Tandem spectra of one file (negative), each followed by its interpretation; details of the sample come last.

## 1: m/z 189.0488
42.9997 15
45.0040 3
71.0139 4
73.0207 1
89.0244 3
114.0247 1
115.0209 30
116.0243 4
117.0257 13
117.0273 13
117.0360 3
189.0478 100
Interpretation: By mass alone: 89.0244 C3H5O3-. The spectrum may be mixed. RT = 4.4 min CE 77.

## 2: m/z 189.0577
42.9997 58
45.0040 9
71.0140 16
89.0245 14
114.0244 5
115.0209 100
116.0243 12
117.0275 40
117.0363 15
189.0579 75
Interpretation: Precursor loses C6H10O4 to 42.9997. By mass alone: 89.0245 C3H5O3-, 71.0140 C3H3O2-. The spectrum may be mixed. RT = 4.4 min CE 77.

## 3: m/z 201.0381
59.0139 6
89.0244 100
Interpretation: C6H10NaO6-; most likely C6H12O6 as [M+Na-2H]-. No structure assigned. Another ion of the same compound would help confirm this. (p = 0.88). RT = 4.4 min CE 77.
Peaks:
- m/z 59.0139 C2H3O2-
- m/z 89.0244 C3H5O3-

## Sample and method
Sample origin: Mus musculus
Mass spectrometer: Thermo orbitrap exploris 240
Study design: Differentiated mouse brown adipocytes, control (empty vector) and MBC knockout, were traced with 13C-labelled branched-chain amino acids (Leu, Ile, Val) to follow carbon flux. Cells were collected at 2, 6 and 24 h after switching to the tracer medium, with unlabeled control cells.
This injection: time: 6 h; genotype: control (empty vector); material: differentiated brown adipocytes; treatment: 13C-labelled BCAA (Leu, Ile, Val) tracer; chromatography: HILIC; ACQUITY UPLC BEH Amide (100 × 2.1mm, 1.7um)
Study: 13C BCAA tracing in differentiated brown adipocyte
